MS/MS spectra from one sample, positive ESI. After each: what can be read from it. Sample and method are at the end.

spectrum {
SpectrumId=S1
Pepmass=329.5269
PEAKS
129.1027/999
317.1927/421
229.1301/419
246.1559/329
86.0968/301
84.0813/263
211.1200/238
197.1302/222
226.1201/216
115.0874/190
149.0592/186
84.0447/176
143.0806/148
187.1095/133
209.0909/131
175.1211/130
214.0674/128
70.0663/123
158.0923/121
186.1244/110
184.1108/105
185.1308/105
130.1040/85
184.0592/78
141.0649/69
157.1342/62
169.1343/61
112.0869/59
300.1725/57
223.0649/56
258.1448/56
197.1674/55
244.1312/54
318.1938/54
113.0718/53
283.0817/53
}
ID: Small ions: 129.1027 C6H13N2O+, 112.0869 C5H10N3+, 86.0968 C5H12N+, 84.0813 C5H10N+, 84.0447 C4H6NO+. Commonly read as 86.0968 (leucine or isoleucine immonium), 84.0813 (lysine or pipecolate immonium), 84.0447 (glutamate or glutamine fragment), though other structures fit. Retention time: 190 s.

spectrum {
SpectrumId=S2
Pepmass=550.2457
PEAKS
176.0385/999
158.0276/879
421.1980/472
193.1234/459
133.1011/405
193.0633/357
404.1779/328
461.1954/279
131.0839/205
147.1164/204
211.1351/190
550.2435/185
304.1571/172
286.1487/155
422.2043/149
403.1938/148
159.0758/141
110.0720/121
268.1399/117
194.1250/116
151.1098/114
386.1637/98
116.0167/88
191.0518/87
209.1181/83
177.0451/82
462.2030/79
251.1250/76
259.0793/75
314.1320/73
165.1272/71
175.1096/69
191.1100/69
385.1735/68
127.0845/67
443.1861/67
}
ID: Small ions: 165.1272 C11H17O+, 159.0758 C6H11N2O3+, 147.1164 C11H15+, 133.1011 C10H13+. Retention time: 169 s.

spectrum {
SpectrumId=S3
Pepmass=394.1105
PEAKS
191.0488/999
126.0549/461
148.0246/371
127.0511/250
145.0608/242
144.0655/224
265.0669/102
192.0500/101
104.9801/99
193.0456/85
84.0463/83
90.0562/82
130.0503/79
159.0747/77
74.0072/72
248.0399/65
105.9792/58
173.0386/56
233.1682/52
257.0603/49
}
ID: Best ion formula, uncertain: C14H24N3O6S2+. (p = 0.67). Retention time: 173 s.
Peak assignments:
- 126.0549 C6H8NO2+
- 127.0511 C5H7N2O2+
- 130.0503 C5H8NO3+
- 144.0655 C6H10NO3+
- 145.0608 C5H9N2O3+
- 265.0669 C9H17N2O3S2+ (C5H7NO3 lost)
Candidates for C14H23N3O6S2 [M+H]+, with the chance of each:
- C=CCSSCC(NC(=O)CCC(N)C(=O)O)C(=O)NC(C)C(=O)O (in silico), p=0.13
- other, p=0.87

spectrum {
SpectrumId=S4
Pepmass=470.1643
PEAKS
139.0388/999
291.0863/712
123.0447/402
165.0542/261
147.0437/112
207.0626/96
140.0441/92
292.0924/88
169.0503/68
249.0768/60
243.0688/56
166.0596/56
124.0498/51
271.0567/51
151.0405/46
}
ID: [M+NH4]+ of C21H24O11; a weak lead is Catechin 7-O-glucopyranoside, OCC1OC(Oc2cc(O)c3c(c2)OC(c2ccc(O)c(O)c2)C(O)C3)C(O)C(O)C1O or something close to it. Class: Flavonoids. (p = 0.53). Retention time: 145 s.
Peak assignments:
- 123.0447 C7H7O2+
- 139.0388 C7H7O3+
- 147.0437 C9H7O2+
- 165.0542 C9H9O3+
- 169.0503 C8H9O4+
- 249.0768 C13H13O5+
- 291.0863 C15H15O6+ (C6H13NO5 lost)
Candidates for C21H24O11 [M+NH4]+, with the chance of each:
- Catechin 7-O-glucopyranoside, OCC1OC(Oc2cc(O)c3c(c2)OC(c2ccc(O)c(O)c2)C(O)C3)C(O)C(O)C1O, p=0.22
- Catechin 3-O-glucose, OCC1OC(OC2Cc3c(O)cc(O)cc3OC2c2ccc(O)c(O)c2)C(O)C(O)C1O, p=0.11
- Catechin-5-O-glucoside, OCC1OC(Oc2cc(O)cc3c2CC(O)C(c2ccc(O)c(O)c2)O3)C(O)C(O)C1O, p=0.10
- Catechin 3'-glucoside, OCC1OC(Oc2cc(C3Oc4cc(O)cc(O)c4CC3O)ccc2O)C(O)C(O)C1O, p=0.04
- Catechin 4'-O-glucopyranoside, OCC1OC(Oc2ccc(C3Oc4cc(O)cc(O)c4CC3O)cc2O)C(O)C(O)C1O, p=0.04
- other, p=0.49

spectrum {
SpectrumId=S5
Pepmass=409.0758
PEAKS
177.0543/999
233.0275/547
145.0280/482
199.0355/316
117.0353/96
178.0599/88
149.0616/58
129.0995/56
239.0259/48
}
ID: [M+Na]+ of C16H18O11, probably O-Feruloylgalactaric acid, COc1cc(C=CC(=O)OC(C(=O)O)C(O)C(O)C(O)C(=O)O)ccc1O. Class: Organooxygen compounds. (p = 0.85). Retention time: 158 s.
Peak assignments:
- 145.0280 C9H5O2+
- 177.0543 C10H9O3+ feruloyl acylium
- 233.0275 C6H10NaO8+ (C10H8O3 lost)
Candidates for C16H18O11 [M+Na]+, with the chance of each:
- O-Feruloylgalactaric acid, COc1cc(C=CC(=O)OC(C(=O)O)C(O)C(O)C(O)C(=O)O)ccc1O, p=0.85
- other, p=0.15

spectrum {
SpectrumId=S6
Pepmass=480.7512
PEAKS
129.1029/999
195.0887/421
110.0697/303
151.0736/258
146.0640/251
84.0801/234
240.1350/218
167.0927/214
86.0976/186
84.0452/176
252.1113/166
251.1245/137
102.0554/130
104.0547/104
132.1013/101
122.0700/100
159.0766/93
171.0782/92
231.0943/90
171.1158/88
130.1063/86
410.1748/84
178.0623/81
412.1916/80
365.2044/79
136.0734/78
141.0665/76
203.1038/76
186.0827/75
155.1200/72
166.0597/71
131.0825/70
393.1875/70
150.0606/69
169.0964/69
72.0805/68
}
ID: Small ions: 167.0927 C7H11N4O+, 159.0766 C6H11N2O3+, 129.1029 C6H13N2O+, 102.0554 C4H8NO2+, 72.0805 C4H10N+. Retention time: 192 s.

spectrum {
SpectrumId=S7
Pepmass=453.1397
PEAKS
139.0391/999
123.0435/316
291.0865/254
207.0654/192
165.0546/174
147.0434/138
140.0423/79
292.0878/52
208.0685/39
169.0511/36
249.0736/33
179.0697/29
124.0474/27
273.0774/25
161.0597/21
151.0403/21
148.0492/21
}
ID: [M+H]+ of C21H24O11; a weak lead is Catechin 7-O-glucopyranoside, OCC1OC(Oc2cc(O)c3c(c2)OC(c2ccc(O)c(O)c2)C(O)C3)C(O)C(O)C1O or something close to it. (p = 0.53). Retention time: 151 s.
Peak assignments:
- 123.0435 C7H7O2+
- 139.0391 C7H7O3+
- 147.0434 C9H7O2+
- 165.0546 C9H9O3+
- 207.0654 C11H11O4+
- 291.0865 C15H15O6+ (C6H10O5 lost)
Candidates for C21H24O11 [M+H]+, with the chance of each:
- Catechin 7-O-glucopyranoside, OCC1OC(Oc2cc(O)c3c(c2)OC(c2ccc(O)c(O)c2)C(O)C3)C(O)C(O)C1O, p=0.31
- Catechin-5-O-glucoside, OCC1OC(Oc2cc(O)cc3c2CC(O)C(c2ccc(O)c(O)c2)O3)C(O)C(O)C1O, p=0.17
- Catechin 4'-O-glucopyranoside, OCC1OC(Oc2ccc(C3Oc4cc(O)cc(O)c4CC3O)cc2O)C(O)C(O)C1O, p=0.07
- Catechin 3'-glucoside, OCC1OC(Oc2cc(C3Oc4cc(O)cc(O)c4CC3O)ccc2O)C(O)C(O)C1O, p=0.05
- other, p=0.40

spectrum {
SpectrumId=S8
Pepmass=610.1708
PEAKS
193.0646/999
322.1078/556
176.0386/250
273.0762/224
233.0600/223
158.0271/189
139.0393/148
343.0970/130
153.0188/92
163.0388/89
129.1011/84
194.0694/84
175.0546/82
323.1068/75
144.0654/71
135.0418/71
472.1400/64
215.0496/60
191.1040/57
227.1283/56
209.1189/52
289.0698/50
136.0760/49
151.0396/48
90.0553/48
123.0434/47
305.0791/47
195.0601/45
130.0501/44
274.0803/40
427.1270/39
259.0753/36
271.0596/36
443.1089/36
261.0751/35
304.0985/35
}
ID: Small ions: 144.0654 C6H10NO3+, 139.0393 C7H7O3+. Retention time: 190 s.

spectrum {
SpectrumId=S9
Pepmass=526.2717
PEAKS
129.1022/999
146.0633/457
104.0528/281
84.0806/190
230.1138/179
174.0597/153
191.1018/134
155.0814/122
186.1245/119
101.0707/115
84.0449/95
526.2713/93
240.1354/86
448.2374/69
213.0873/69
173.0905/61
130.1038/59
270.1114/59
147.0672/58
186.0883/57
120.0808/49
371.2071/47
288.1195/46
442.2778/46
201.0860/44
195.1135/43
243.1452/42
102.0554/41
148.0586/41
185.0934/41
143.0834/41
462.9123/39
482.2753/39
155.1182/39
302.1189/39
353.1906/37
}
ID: Small ions: 155.0814 C7H11N2O2+, 129.1022 C6H13N2O+, 101.0707 C4H9N2O+, 84.0806 C5H10N+, 84.0449 C4H6NO+. Commonly read as 84.0806 (lysine or pipecolate immonium), though other structures fit. Retention time: 187 s.

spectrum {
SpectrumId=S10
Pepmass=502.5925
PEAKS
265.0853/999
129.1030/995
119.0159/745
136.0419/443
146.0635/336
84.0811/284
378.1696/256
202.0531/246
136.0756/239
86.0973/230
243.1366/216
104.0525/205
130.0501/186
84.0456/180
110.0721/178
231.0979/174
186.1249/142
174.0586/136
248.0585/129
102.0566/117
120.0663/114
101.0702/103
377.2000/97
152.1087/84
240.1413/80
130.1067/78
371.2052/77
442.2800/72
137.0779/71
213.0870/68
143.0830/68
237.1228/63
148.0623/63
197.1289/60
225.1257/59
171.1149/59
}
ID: Small ions: 136.0756 C8H10NO+, 130.0501 C5H8NO3+, 84.0811 C5H10N+. Commonly read as 136.0756 (tyrosine immonium), 84.0811 (lysine or pipecolate immonium), though other structures fit. Retention time: 179 s.

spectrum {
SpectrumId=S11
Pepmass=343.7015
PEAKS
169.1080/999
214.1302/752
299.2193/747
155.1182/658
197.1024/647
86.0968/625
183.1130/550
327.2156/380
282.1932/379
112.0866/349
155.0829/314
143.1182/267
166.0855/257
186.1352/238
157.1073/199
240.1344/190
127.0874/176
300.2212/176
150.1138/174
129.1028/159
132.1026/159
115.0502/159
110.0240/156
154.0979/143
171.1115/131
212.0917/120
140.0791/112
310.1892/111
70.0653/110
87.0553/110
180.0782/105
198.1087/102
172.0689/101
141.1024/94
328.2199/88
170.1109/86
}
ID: Small ions: 143.1182 C7H15N2O+, 141.1024 C7H13N2O+, 132.1026 C6H14NO2+, 129.1028 C6H13N2O+, 115.0502 C4H7N2O2+, 112.0866 C5H10N3+, 110.0240 C5H4NO2+, 87.0553 C3H7N2O+, 86.0968 C5H12N+, 70.0653 C4H8N+. Commonly read as 86.0968 (leucine or isoleucine immonium), though other structures fit. Retention time: 186 s.

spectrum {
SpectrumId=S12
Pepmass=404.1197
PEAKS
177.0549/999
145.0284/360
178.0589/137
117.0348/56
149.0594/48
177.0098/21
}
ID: [M+NH4]+ of C16H18O11, probably O-Feruloylgalactaric acid, COc1cc(C=CC(=O)OC(C(=O)O)C(O)C(O)C(O)C(=O)O)ccc1O. (p = 0.82). Retention time: 156 s.
Peak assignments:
- 145.0284 C9H5O2+
- 149.0594 C9H9O2+ (*C=Cc1ccc(O)c(OC)c1)
- 177.0549 C10H9O3+ feruloyl acylium
Candidates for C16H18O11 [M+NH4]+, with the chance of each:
- O-Feruloylgalactaric acid, COc1cc(C=CC(=O)OC(C(=O)O)C(O)C(O)C(O)C(=O)O)ccc1O, p=0.82
- other, p=0.18

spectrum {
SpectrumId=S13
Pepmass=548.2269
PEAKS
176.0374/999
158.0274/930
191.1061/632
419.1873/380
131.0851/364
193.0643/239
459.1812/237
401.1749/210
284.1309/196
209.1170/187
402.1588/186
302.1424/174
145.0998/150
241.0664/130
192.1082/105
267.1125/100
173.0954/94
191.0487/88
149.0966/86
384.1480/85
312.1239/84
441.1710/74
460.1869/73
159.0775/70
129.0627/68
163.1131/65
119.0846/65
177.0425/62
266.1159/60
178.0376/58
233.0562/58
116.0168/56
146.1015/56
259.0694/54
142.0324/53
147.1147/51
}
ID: Small ions: 149.0966 C10H13O+, 131.0851 C10H11+. Candidate ion formulas, none certain: C23H38N3O10S+ (score 0.21, explains 93%). Retention time: 127 s.

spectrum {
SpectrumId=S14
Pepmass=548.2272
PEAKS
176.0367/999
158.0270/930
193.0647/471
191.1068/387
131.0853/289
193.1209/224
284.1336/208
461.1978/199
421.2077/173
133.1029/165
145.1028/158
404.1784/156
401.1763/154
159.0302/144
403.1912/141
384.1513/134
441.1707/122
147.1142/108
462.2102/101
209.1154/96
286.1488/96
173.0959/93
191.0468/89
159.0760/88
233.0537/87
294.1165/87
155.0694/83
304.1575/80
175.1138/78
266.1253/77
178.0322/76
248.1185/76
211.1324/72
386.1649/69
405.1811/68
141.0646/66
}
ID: Small ions: 159.0760 C6H11N2O3+, 131.0853 C10H11+. Retention time: 167 s.

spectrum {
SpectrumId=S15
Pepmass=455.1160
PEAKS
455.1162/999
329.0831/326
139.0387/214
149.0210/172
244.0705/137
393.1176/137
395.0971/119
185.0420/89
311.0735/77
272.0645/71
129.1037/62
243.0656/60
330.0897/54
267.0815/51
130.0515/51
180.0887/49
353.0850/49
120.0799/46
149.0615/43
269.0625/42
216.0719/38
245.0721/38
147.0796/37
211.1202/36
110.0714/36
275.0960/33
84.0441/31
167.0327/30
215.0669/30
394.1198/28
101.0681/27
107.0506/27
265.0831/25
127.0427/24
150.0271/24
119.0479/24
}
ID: Small ions: 139.0387 C7H7O3+, 110.0714 C5H8N3+, 84.0441 C4H6NO+. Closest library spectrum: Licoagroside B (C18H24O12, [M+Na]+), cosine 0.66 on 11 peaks; too weak to name it. Retention time: 185 s.

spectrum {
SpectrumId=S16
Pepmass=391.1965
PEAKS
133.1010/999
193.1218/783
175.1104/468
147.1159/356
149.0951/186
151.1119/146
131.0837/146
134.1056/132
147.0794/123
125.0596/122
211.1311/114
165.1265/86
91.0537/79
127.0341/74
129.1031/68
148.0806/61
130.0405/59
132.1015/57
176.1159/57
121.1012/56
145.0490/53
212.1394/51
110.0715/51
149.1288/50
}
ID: Small ions: 151.1119 C10H15O+, 149.1288 C6H17N2O2+, 133.1010 C10H13+, 125.0596 C7H9O2+, 121.1012 C9H13+, 110.0715 C5H8N3+, 91.0537 C7H7+. Retention time: 184 s.

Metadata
Source given for the study: food metagenome
Mass spectrometer: maXis
Method: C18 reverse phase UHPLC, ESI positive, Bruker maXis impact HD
Food category: food_source_plant
Material: Refried_beans
Setting: solid material, frozen
Extract: ethanol-water (19:1)
Data set: GFOP - Food - Beverage - Data set 1
